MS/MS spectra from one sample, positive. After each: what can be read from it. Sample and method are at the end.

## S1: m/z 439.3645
{"mzs": [60.0562, 69.0703, 70.0656, 71.0495, 83.0859, 95.0855, 112.0871, 113.0711, 114.1025, 115.0869, 116.0708, 130.0975, 158.0928, 175.1192, 266.2841, 379.3322, 380.3158, 422.3379, 439.3648], "intensities": [6, 2, 23, 3, 2, 2, 12, 3, 3, 10, 17, 4, 36, 18, 3, 3, 9, 8, 100], "ann": ["", "C5H9+", "C4H8N+", "C4H7O+", "C6H11+", "C7H11+", "C5H10N3+", "C5H9N2O+", "C5H12N3+", "C5H11N2O+", "C5H10NO2+", "C5H12N3O+", "C6H12N3O2+", "C6H15N4O2+", "C18H36N+", "C23H43N2O2+ loss of CH4N2O", "C23H42NO3+ loss of CH5N3", "C24H44N3O3+ loss of NH3", "C24H47N4O3+ (precursor)"]}
Annotation: Tentatively the lipid FA 18:1 amide of arginine (C24H46N4O3, [M+H]+). RT 377 s.

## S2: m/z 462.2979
{"mzs": [55.0548, 67.0547, 69.0703, 70.0655, 79.0546, 81.0702, 83.0858, 93.0701, 95.0856, 98.9843, 107.0856, 109.1013, 121.1011, 135.1170, 155.0107, 290.2845, 291.2878, 308.2949, 309.2986, 388.2615, 444.2874, 462.2988], "intensities": [6, 19, 9, 10, 7, 25, 7, 9, 22, 9, 9, 10, 11, 7, 9, 91, 6, 100, 11, 9, 45, 45], "ann": ["C4H7+", "C5H7+", "C5H9+", "C4H8N+", "C6H7+", "C6H9+", "C6H11+", "C7H9+", "C7H11+", "H4O4P+", "C8H11+", "C8H13+", "C9H13+", "C10H15+", "C3H8O5P+", "C20H36N+", "", "C20H38NO+", "", "C20H39NO4P+ loss of C3H6O2", "C23H43NO5P+ loss of H2O", "C23H45NO6P+ (precursor)"]}
Annotation: Likely the lipid LPE O-18:3 (C23H44NO6P, [M+H]+). RT 370 s.

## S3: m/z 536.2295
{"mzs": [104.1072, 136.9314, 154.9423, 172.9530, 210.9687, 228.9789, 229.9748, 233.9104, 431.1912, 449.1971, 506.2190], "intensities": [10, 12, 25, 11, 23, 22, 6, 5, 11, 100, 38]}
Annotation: Losses from the precursor: CH2O to 506.2190. By mass alone: 104.1072 C5H14NO+. RT 369 s.

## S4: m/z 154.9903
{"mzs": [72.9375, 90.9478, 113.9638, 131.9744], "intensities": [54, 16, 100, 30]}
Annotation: Reads as inorganic or metal-containing ion. RT 379 s.

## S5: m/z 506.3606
{"mzs": [60.0814, 86.0966, 88.0394, 104.1071, 125.0000, 184.0735, 506.3604], "intensities": [4, 11, 8, 100, 6, 14, 7], "ann": ["C3H10N+", "C5H12N+", "C3H6NO2+", "C5H14NO+", "C2H6O4P+", "C5H15NO4P+", "C26H53NO6P+ (precursor)"]}
Annotation: Likely the lipid LPC O-18:2 (C26H52NO6P, [M+H]+). RT 370 s.

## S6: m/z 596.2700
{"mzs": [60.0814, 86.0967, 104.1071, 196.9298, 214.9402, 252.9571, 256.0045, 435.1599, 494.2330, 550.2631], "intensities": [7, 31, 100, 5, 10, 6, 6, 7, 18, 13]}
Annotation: By mass alone: 104.1071 C5H14NO+, 86.0967 C5H12N+, 60.0814 C3H10N+. RT 373 s.

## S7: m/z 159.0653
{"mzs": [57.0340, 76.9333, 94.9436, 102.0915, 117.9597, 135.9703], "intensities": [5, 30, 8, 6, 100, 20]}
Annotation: Reads as inorganic or metal-containing ion. RT 370 s.

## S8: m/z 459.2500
{"mzs": [57.0704, 71.0859, 83.0857, 85.1009, 95.0858, 97.1015, 135.9737, 146.9820, 239.2635, 313.2735, 459.2489], "intensities": [3, 5, 2, 3, 2, 2, 2, 52, 2, 26, 100], "ann": ["C4H9+", "C5H11+", "C6H11+", "C6H13+", "C7H11+", "C7H13+", "", "C2H5NaO4P+", "", "C19H37O3+", "C21H41NaO7P+ (precursor)"]}
Annotation: Ion formula probably C21H41NaO7P+. Class: Glycerophospholipids. RT 374 s.
Chance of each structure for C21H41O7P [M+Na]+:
CCCCCCCCCCCCCCCC(=O)OCC(O)COP1(=O)OCCO1 (in silico), p=0.12
not listed, p=0.88

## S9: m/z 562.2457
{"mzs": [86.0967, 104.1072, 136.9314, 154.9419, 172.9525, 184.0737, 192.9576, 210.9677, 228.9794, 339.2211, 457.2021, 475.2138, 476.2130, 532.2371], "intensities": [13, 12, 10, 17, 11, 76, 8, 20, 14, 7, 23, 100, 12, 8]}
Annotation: By mass alone: 104.1072 C5H14NO+, 86.0967 C5H12N+. RT 378 s.

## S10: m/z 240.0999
{"mzs": [86.0966, 89.0600, 125.0000, 181.0261, 240.0999], "intensities": [65, 3, 65, 42, 100], "ann": ["C5H12N+", "C4H9O2+", "C2H6O4P+", "C5H10O5P+ loss of C3H9N", "C8H19NO5P+ (precursor)"]}
Annotation: Tentatively C[N+](C)(C)CCOP(=O)(O)OCCC=O or a related isomer (C8H19NO5P, [M]+). Class: Organic phosphoric acids and derivatives. RT 376 s.
Chance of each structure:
Glycero-3-phosphocholine, C[N+](C)(C)CCOP(=O)([O-])OCC(O)CO as [M+H-H2O]+, p=0.30
C[N+](C)(C)CCOP(=O)(O)OCCC=O as [M]+, p=0.21
C[N+](C)(C)CCOP(=O)([O-])OCC1CO1 as [M+H]+, p=0.06
2-oxopropyl 2-(trimethylazaniumyl)ethyl phosphate, CC(=O)COP(=O)([O-])OCC[N+](C)(C)C as [M]+, p=0.06
not listed, p=0.37

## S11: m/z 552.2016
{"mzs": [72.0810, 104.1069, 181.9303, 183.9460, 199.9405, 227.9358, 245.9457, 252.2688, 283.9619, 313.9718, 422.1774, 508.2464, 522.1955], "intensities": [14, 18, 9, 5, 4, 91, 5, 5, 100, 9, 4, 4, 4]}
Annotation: By mass alone: 104.1069 C5H14NO+, 72.0810 C4H10N+. RT 368 s.

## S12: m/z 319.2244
{"mzs": [301.2139, 302.2164, 319.2246], "intensities": [80, 8, 100], "ann": ["C18H30NaO2+ loss of H2O", "", "C18H32NaO3+ (precursor)"]}
Annotation: C18H32NaO3+; most likely C18H32O3 as [M+Na]+. No structure assigned. RT 379 s.

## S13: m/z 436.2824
{"mzs": [57.0703, 60.0036, 69.9229, 71.0859, 81.0697, 95.0857, 130.9914, 153.9653, 155.0108, 164.7948, 239.2381, 282.2791, 436.2819], "intensities": [9, 5, 7, 6, 9, 8, 6, 7, 100, 7, 9, 37, 9], "ann": ["C4H9+", "", "", "C5H11+", "C6H9+", "C7H11+", "", "", "C3H8O5P+", "", "C16H31O+", "C18H36NO+", "C21H43NO6P+ (precursor)"]}
Annotation: Likely the lipid LPE 16:0 (C21H44NO7P, [M+H-H2O]+). RT 371 s.

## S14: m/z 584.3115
{"mzs": [86.0967, 104.1071, 497.1961, 525.2335], "intensities": [14, 100, 11, 7], "ann": ["C5H12N+", "C5H14NO+", "", ""]}
Annotation: C28H52KNO7P+; most likely C28H52NO7P as [M+K]+. No structure assigned. Another ion of the same compound would help confirm this. RT 376 s.

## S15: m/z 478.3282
{"mzs": [57.0705, 71.0733, 71.0860, 81.0702, 86.0966, 95.0857, 125.0000, 163.0157, 181.0264, 184.0737, 419.2567, 478.3298], "intensities": [7, 8, 5, 5, 100, 5, 23, 31, 6, 8, 13, 84], "ann": ["C4H9+", "", "C5H11+", "C6H9+", "C5H12N+", "C7H11+", "C2H6O4P+", "C5H8O4P+", "C5H10O5P+", "C5H15NO4P+", "C21H40O6P+ loss of C3H9N", "C24H49NO6P+ (precursor)"]}
Annotation: Likely the lipid LPC 16:0 (C24H50NO7P, [M+H-H2O]+). RT 373 s.

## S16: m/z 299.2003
{"mzs": [55.0183, 55.0549, 67.0547, 81.0701, 91.0542, 95.0858, 105.0699, 107.0492, 109.1014, 129.0700, 131.0856, 133.0653, 141.0697, 145.0652, 145.1011, 147.0806, 155.0856, 157.1014, 159.0805, 169.1015, 173.0961, 183.1171, 185.0966, 187.1124, 197.0962, 197.1324, 201.1277, 211.1117, 215.1068, 215.1432, 239.1800, 253.1955, 271.2059, 281.1901, 282.2790, 299.2005], "intensities": [7, 11, 12, 9, 7, 13, 7, 8, 9, 7, 7, 10, 9, 7, 7, 20, 9, 7, 7, 16, 8, 15, 16, 10, 12, 7, 9, 10, 8, 18, 8, 13, 9, 27, 53, 100], "ann": ["C3H3O+", "C4H7+", "C5H7+", "C6H9+", "C7H7+", "C7H11+", "C8H9+", "C7H7O+", "C8H13+", "C10H9+", "C10H11+", "C9H9O+", "C11H9+", "C10H9O+", "C11H13+", "C10H11O+", "C12H11+", "C12H13+", "C11H11O+", "C13H13+", "C12H13O+", "C14H15+", "C13H13O+", "C13H15O+", "C14H13O+", "C15H17+", "C14H17O+ loss of C6H10O", "C15H15O+ loss of C5H12O", "C14H15O2+ loss of C6H12", "C15H19O+ loss of C5H8O", "C18H23+ loss of C2H4O2", "C19H25+ loss of CH2O2", "C19H27O+ loss of CO", "C20H25O+ loss of H2O", "", "C20H27O2+ (precursor)"]}
Annotation: Ion formula probably C20H27O2+. RT 368 s.

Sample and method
Sample origin: Mus musculus
Mass spectrometer: Q Exactive
Preparation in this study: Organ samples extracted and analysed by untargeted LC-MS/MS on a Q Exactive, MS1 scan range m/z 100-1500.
Sample: sex: female
Data set: ABX 3D Mouse Plates 22-28
Accession: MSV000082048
